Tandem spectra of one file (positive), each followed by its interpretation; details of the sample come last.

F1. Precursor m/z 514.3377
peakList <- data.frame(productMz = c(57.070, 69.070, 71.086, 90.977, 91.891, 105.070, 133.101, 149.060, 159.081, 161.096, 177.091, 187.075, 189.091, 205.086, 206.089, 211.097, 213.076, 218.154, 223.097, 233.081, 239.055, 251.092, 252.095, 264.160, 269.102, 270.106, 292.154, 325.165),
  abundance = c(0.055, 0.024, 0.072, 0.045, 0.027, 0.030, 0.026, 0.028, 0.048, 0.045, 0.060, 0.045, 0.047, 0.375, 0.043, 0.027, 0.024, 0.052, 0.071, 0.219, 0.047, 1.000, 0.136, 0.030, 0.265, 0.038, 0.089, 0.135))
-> Best ion formula, uncertain: C27H48NO8+. This spectrum alone may not be enough to confirm it. Estimated probability 0.68. Elutes at 6.3 min.
Annotated peaks: 325.165 C17H25O6+ | 269.102 C13H17O6+ | 251.092 C13H15O5+ | 239.055 C11H11O6+ | 233.081 C13H13O4+ | 223.097 C12H15O4+ | 218.154 C14H20NO+ | 205.086 C12H13O3+ | 189.091 C12H13O2+ | 187.075 C12H11O2+ | 177.091 C11H13O2+ | 161.096 C11H13O+ | 159.081 C11H11O+ | 71.086 C5H11+ | 57.070 C4H9+

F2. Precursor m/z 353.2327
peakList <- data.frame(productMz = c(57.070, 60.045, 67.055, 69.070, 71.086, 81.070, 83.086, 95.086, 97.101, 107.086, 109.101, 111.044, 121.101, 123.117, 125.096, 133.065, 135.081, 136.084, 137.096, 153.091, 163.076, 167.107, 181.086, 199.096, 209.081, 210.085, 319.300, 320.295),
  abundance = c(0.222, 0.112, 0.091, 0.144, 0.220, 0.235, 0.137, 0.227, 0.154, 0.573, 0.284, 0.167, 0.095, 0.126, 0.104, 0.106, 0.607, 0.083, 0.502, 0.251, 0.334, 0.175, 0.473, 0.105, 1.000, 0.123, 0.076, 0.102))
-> C20H33O5+; most likely C20H32O5 as [M+H]+. No structure assigned. Estimated probability 0.71. Elutes at 6.3 min.
Annotated peaks: 209.081 C11H13O4+ | 199.096 C10H15O4+ | 181.086 C10H13O3+ | 167.107 C10H15O2+ | 163.076 C10H11O2+ | 153.091 C9H13O2+ | 137.096 C9H13O+ | 135.081 C9H11O+ | 133.065 C9H9O+ | 125.096 C8H13O+ | 123.117 C9H15+ | 121.101 C9H13+ | 111.044 C6H7O2+ | 109.101 C8H13+ | 107.086 C8H11+ | 97.101 C7H13+ | 95.086 C7H11+ | 83.086 C6H11+ | 81.070 C6H9+ | 71.086 C5H11+ | 69.070 C5H9+ | 67.055 C5H7+ | 57.070 C4H9+

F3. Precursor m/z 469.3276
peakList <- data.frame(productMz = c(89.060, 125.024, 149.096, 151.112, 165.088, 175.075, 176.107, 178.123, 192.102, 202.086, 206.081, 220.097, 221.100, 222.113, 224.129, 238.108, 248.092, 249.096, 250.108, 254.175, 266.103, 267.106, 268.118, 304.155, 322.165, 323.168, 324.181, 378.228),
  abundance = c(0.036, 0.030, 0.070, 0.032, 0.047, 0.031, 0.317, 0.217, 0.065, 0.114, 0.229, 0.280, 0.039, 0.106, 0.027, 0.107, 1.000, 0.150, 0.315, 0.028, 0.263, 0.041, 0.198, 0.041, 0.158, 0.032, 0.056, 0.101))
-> Best ion formula, uncertain: C28H46NaO4+. A better scan would help confirm this. Much of the strong signal is not assigned to this ion. Elutes at 6.4 min.

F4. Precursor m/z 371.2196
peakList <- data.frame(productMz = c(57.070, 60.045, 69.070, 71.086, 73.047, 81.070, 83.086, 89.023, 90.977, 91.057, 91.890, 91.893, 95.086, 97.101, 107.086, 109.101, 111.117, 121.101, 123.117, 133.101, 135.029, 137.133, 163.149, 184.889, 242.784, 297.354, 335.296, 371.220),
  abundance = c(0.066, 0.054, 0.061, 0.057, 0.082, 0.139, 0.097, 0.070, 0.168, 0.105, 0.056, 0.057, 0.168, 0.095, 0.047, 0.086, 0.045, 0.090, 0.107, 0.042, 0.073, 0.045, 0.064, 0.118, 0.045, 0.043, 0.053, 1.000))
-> Best ion formula, uncertain: C21H32NaO4+. Estimated probability 0.55. Elutes at 6.4 min.
Annotated peaks: 371.220 C21H32NaO4+ (precursor) | 163.149 C12H19+ | 137.133 C10H17+ | 133.101 C10H13+ | 123.117 C9H15+ | 121.101 C9H13+ | 111.117 C8H15+ | 109.101 C8H13+ | 107.086 C8H11+ | 97.101 C7H13+ | 95.086 C7H11+ | 89.023 C3H5O3+ | 83.086 C6H11+ | 81.070 C6H9+ | 71.086 C5H11+ | 69.070 C5H9+ | 57.070 C4H9+

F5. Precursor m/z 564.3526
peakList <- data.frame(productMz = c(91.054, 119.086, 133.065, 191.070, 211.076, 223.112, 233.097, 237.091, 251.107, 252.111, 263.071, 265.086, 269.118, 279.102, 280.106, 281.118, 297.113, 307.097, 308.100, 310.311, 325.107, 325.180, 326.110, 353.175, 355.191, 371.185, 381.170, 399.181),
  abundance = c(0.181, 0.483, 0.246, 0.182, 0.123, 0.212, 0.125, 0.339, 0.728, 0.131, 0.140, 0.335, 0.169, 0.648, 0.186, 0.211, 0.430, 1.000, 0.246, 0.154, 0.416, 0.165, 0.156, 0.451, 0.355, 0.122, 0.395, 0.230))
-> Small ions: 119.086 C9H11+, 91.054 C7H7+. Often a marker: 91.054 (benzyl or tropylium); isomers are possible. Formula: undetermined. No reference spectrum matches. Elutes at 6.4 min.

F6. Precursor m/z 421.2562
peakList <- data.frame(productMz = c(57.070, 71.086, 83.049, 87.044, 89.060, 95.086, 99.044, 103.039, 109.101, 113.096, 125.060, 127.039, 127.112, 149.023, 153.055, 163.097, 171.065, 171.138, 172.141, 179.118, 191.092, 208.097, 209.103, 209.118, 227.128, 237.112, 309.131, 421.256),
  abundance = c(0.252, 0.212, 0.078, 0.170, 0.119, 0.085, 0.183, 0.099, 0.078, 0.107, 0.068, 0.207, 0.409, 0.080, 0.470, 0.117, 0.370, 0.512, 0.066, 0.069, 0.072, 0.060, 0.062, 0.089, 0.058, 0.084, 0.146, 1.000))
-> C22H38NaO6+; most likely C22H38O6 as [M+Na]+. No structure assigned. A better scan would help confirm this. Estimated probability 0.71. Elutes at 6.4 min.
Annotated peaks: 421.256 C22H38NaO6+ (precursor) | 309.131 C14H22NaO6+ | 237.112 C13H17O4+ | 227.128 C12H19O4+ | 209.118 C12H17O3+ | 209.103 C8H17O6+ | 191.092 C8H15O5+ | 171.138 C10H19O2+ | 171.065 C8H11O4+ | 163.097 C7H15O4+ | 153.055 C8H9O3+ | 149.023 C8H5O3+ | 127.112 C8H15O+ | 127.039 C6H7O3+ | 125.060 C7H9O2+ | 113.096 C7H13O+ | 109.101 C8H13+ | 103.039 C4H7O3+ | 99.044 C5H7O2+ | 95.086 C7H11+ | 87.044 C4H7O2+ | 83.049 C5H7O+ | 71.086 C5H11+ | 57.070 C4H9+

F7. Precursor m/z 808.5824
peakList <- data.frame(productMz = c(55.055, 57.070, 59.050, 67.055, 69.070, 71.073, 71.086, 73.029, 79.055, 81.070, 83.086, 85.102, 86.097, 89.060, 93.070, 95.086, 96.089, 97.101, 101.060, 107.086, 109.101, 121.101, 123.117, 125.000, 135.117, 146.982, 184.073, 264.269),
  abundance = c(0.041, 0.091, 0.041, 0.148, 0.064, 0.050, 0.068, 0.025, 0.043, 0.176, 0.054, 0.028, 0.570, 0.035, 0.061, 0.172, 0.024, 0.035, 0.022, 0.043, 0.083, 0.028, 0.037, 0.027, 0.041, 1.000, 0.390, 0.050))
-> Best ion formula, uncertain: C44H84NNaO8P+. Estimated probability 0.52. Elutes at 6.4 min.
Annotated peaks: 264.269 C18H34N+ | 146.982 C2H5NaO4P+ | 135.117 C10H15+ | 109.101 C8H13+ | 107.086 C8H11+ | 95.086 C7H11+ | 93.070 C7H9+ | 86.097 C5H12N+ | 83.086 C6H11+ | 81.070 C6H9+ | 79.055 C6H7+ | 71.086 C5H11+ | 69.070 C5H9+ | 67.055 C5H7+ | 59.050 C3H7O+ | 57.070 C4H9+ | 55.055 C4H7+

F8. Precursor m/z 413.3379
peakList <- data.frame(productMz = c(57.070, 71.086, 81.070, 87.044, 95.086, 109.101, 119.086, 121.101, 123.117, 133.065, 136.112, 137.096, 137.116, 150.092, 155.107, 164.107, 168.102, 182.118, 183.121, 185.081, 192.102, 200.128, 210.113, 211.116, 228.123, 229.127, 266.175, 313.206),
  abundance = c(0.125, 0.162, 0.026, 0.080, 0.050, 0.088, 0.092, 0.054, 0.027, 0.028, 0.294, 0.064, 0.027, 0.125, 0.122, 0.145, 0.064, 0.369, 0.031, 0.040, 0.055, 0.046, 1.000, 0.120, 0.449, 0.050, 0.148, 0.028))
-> Best ion formula, uncertain: C23H45N2O4+. Estimated probability 0.78. Elutes at 6.3 min.
Annotated peaks: 228.123 C11H18NO4+ | 210.113 C11H16NO3+ | 200.128 C10H18NO3+ | 192.102 C11H14NO2+ | 182.118 C10H16NO2+ | 168.102 C9H14NO2+ | 164.107 C10H14NO+ | 155.107 C9H15O2+ | 150.092 C9H12NO+ | 137.096 C9H13O+ | 136.112 C9H14N+ | 121.101 C9H13+ | 119.086 C9H11+ | 109.101 C8H13+ | 95.086 C7H11+ | 87.044 C4H7O2+ | 71.086 C5H11+ | 57.070 C4H9+

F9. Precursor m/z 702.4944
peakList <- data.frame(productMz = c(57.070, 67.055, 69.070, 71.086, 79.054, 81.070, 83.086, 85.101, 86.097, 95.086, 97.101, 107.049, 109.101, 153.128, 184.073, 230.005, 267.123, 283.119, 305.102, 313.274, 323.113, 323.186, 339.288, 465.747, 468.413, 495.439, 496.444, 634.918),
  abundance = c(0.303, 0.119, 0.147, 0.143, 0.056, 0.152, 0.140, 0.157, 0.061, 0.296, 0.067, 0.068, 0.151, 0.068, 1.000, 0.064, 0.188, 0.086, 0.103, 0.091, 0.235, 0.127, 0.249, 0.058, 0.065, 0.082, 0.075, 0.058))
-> Small ions: 153.128 C10H17O+, 109.101 C8H13+, 107.049 C7H7O+, 97.101 C7H13+, 95.086 C7H11+, 86.097 C5H12N+, 85.101 C6H13+, 83.086 C6H11+, 81.070 C6H9+, 79.054 C6H7+, 71.086 C5H11+, 69.070 C5H9+, 67.055 C5H7+, 57.070 C4H9+. Formula: undetermined. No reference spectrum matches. Elutes at 6.4 min.

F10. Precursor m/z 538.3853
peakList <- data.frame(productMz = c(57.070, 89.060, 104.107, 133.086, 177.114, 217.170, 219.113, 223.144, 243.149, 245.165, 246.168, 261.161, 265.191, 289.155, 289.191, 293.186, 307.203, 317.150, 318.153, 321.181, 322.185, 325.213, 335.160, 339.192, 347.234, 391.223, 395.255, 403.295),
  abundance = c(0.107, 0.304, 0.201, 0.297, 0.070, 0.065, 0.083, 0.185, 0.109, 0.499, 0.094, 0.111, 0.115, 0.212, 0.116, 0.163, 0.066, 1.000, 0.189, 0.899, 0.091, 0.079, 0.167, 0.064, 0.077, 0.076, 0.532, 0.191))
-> Small ions: 133.086 C6H13O3+, 104.107 C5H14NO+, 89.060 C4H9O2+, 57.070 C4H9+. Often a marker: 133.086 (polyethylene glycol unit), 104.107 (choline), 89.060 (polyethylene glycol unit); isomers are possible. Tentative formulas, best first: C29H52N3O6+ 0.16. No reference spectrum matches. Elutes at 6.3 min.

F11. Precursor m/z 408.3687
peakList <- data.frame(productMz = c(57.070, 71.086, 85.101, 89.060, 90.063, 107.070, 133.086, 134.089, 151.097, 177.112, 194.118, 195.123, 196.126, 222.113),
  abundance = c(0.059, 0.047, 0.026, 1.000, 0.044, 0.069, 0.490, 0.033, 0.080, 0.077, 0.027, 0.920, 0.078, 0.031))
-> [M+NH4]+ of C22H46O5; a weak lead is 2-[2-[2-(2-tetradecoxyethoxy)ethoxy]ethoxy]ethanol, CCCCCCCCCCCCCCOCCOCCOCCOCCO or something close to it. Class: Organooxygen compounds. Estimated probability 0.64. Elutes at 6.4 min.
Annotated peaks: 195.123 C8H19O5+ | 151.097 C6H15O4+ | 107.070 C4H11O3+ | 71.086 C5H11+ | 57.070 C4H9+
Structure candidates for C22H46O5 [M+NH4]+, most likely first: 2-[2-[2-(2-tetradecoxyethoxy)ethoxy]ethoxy]ethanol, CCCCCCCCCCCCCCOCCOCCOCCOCCO, p=64% | something else, p=36%

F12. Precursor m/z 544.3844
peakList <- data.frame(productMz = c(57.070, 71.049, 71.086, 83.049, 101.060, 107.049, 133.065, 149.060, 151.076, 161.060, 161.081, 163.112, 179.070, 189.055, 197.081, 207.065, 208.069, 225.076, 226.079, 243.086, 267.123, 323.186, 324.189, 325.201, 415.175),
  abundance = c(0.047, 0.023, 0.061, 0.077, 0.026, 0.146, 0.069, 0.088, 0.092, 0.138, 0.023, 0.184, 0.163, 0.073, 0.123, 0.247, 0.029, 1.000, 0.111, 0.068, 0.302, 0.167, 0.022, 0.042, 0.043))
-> Best ion formula, uncertain: C29H54NO8+. Another ion of the same compound would help confirm this. Estimated probability 0.57. Elutes at 6.5 min.
Annotated peaks: 325.201 C18H29O5+ | 267.123 C14H19O5+ | 243.086 C11H15O6+ | 225.076 C11H13O5+ | 207.065 C11H11O4+ | 197.081 C10H13O4+ | 189.055 C11H9O3+ | 179.070 C10H11O3+ | 163.112 C11H15O+ | 161.060 C10H9O2+ | 151.076 C9H11O2+ | 149.060 C9H9O2+ | 133.065 C9H9O+ | 107.049 C7H7O+ | 83.049 C5H7O+ | 71.086 C5H11+ | 57.070 C4H9+

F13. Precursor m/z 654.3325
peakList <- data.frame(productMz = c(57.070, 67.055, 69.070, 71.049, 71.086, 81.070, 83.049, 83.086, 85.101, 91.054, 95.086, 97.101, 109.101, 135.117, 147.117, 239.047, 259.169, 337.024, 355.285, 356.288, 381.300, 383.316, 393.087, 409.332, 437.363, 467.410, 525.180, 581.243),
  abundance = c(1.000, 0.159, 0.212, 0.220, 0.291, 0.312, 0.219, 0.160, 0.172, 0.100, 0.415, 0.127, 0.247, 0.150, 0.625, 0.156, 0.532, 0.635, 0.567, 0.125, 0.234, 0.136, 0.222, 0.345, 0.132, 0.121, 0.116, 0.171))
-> C33H54NO8P2+; most likely C33H50O8P2 as [M+NH4]+. No structure assigned. A better scan would help confirm this. Estimated probability 0.71. Elutes at 6.5 min.
Annotated peaks: 581.243 C29H43O8P2+ (C4H11N lost) | 525.180 C25H35O8P2+ | 437.363 C27H49O4+ | 409.332 C25H45O4+ | 393.087 C15H23O8P2+ | 383.316 C23H43O4+ | 381.300 C23H41O4+ | 355.285 C21H39O4+ | 337.024 C11H15O8P2+ | 259.169 C17H23O2+ | 239.047 C11H12O4P+ | 147.117 C11H15+ | 135.117 C10H15+ | 109.101 C8H13+ | 97.101 C7H13+ | 95.086 C7H11+ | 91.054 C7H7+ | 85.101 C6H13+ | 83.086 C6H11+ | 83.049 C5H7O+ | 81.070 C6H9+ | 71.086 C5H11+ | 71.049 C4H7O+ | 69.070 C5H9+ | 67.055 C5H7+ | 57.070 C4H9+
Structure candidates for C33H50O8P2 [M+NH4]+, most likely first: CC(C)(C)c1ccc(OP2(=O)OCC3(CO2)COP(=O)(Oc2ccc(C(C)(C)C)cc2C(C)(C)C)OC3)c(C(C)(C)C)c1, p=24% | something else, p=76%

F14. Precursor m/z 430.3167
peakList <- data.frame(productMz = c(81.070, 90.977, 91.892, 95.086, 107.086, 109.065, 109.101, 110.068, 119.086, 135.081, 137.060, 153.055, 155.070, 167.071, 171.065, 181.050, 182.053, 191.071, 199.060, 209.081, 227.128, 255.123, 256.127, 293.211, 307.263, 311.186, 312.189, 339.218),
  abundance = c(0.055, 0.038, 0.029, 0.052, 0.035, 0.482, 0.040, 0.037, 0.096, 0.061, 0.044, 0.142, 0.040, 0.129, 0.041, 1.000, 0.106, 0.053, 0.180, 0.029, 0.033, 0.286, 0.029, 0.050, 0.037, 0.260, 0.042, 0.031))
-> C23H44NO6+; most likely C23H40O6 as [M+NH4]+. No structure assigned. A better scan would help confirm this. Estimated probability 0.86. Elutes at 6.4 min.
Annotated peaks: 199.060 C9H11O5+ | 191.071 C11H11O3+ | 181.050 C9H9O4+ | 171.065 C8H11O4+ | 167.071 C9H11O3+ | 155.070 C8H11O3+ | 153.055 C8H9O3+ | 137.060 C8H9O2+ | 135.081 C9H11O+ | 119.086 C9H11+ | 109.065 C7H9O+ | 95.086 C7H11+ | 81.070 C6H9+

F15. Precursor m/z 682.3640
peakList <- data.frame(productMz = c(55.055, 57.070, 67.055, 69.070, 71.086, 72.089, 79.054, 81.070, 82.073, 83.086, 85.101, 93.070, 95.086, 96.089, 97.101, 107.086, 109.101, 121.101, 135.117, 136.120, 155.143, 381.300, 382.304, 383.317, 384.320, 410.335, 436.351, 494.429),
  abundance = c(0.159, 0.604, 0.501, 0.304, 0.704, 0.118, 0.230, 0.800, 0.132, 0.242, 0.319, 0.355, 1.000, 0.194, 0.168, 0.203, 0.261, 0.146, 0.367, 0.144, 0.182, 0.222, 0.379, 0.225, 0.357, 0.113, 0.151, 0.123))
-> Small ions: 155.143 C10H19O+, 135.117 C10H15+, 121.101 C9H13+, 109.101 C8H13+, 107.086 C8H11+, 97.101 C7H13+, 95.086 C7H11+, 93.070 C7H9+, 85.101 C6H13+, 83.086 C6H11+, 81.070 C6H9+, 79.054 C6H7+, 71.086 C5H11+, 69.070 C5H9+, 67.055 C5H7+, 57.070 C4H9+, 55.055 C4H7+. Formula: undetermined. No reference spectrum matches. Elutes at 6.4 min.

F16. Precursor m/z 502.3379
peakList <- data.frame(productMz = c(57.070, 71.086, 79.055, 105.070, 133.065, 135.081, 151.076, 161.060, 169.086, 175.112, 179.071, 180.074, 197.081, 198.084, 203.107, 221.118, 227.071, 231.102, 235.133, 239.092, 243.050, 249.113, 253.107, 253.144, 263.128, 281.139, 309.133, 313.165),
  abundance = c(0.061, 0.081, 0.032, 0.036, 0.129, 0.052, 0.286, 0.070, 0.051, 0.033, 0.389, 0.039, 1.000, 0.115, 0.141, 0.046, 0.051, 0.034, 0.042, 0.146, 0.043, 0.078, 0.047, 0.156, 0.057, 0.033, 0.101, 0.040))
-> Best ion formula, uncertain: C26H48NO8+. Estimated probability 0.56. Elutes at 6.3 min.
Annotated peaks: 313.165 C16H25O6+ | 263.128 C15H19O4+ | 253.144 C14H21O4+ | 253.107 C13H17O5+ | 249.113 C14H17O4+ | 243.050 C10H11O7+ | 239.092 C12H15O5+ | 235.133 C14H19O3+ | 227.071 C14H11O3+ | 221.118 C13H17O3+ | 203.107 C13H15O2+ | 197.081 C10H13O4+ | 179.071 C10H11O3+ | 169.086 C9H13O3+ | 161.060 C10H9O2+ | 151.076 C9H11O2+ | 135.081 C9H11O+ | 133.065 C9H9O+ | 71.086 C5H11+ | 57.070 C4H9+

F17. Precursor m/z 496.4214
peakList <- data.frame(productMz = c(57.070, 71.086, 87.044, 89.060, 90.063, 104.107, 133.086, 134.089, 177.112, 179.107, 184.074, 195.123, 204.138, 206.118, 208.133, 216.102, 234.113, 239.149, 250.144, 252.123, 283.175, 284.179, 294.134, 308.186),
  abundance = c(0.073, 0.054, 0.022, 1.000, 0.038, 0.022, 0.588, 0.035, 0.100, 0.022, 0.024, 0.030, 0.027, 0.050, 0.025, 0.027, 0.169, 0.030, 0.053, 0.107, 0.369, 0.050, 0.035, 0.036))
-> C26H58NO7+; most likely C26H54O7 as [M+NH4]+. No structure assigned. Estimated probability 0.76. Elutes at 6.4 min.
Annotated peaks: 283.175 C12H27O7+ | 71.086 C5H11+ | 57.070 C4H9+
Structure candidates for C26H54O7 [M+NH4]+, most likely first: 3,6,9,12,15,18-Hexaoxadotriacontan-1-ol, CCCCCCCCCCCCCCOCCOCCOCCOCCOCCOCCO, p=16% | CCCCCCCCCCCCC(C)OCCOCCOCCOCCOCCOCCO (in silico), p=7% | something else, p=77%

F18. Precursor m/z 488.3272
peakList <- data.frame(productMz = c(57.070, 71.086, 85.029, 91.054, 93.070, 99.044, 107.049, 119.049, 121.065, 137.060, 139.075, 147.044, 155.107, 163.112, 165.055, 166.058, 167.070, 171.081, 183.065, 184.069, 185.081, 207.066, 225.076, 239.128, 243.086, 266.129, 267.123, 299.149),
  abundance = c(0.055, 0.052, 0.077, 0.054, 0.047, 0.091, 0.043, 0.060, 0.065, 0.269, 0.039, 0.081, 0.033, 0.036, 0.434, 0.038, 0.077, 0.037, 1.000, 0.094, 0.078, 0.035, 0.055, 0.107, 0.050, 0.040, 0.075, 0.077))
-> Small ions: 137.060 C8H9O2+, 121.065 C8H9O+, 99.044 C5H7O2+, 91.054 C7H7+, 85.029 C4H5O2+, 71.086 C5H11+, 57.070 C4H9+. Formula: undetermined. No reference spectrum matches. Elutes at 6.4 min.

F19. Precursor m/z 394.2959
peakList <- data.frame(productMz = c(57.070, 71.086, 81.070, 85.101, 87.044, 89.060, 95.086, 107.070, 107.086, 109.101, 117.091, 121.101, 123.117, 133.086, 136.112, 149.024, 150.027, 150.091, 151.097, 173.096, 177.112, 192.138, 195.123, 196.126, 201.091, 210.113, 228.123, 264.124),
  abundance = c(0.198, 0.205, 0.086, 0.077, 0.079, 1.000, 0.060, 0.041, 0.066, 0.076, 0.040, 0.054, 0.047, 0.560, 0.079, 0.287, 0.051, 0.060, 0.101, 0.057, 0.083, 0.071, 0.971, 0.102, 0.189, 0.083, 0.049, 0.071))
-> Small ions: 151.097 C6H15O4+, 150.091 C9H12NO+, 136.112 C9H14N+, 133.086 C6H13O3+, 121.101 C9H13+, 109.101 C8H13+, 107.086 C8H11+, 95.086 C7H11+, 89.060 C4H9O2+, 87.044 C4H7O2+, 85.101 C6H13+, 81.070 C6H9+, 71.086 C5H11+, 57.070 C4H9+. Often a marker: 133.086 (polyethylene glycol unit), 89.060 (polyethylene glycol unit); isomers are possible. Formula: undetermined. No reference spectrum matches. Elutes at 6.4 min.

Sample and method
Sample origin: Mus musculus
Instrument: Q Exactive
Preparation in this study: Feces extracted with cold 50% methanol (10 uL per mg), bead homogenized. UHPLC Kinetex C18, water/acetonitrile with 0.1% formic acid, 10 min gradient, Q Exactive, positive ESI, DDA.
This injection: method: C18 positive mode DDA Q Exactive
Study: Maternal Infant Mouse Antibiotics
Keywords: antibiotics, milk
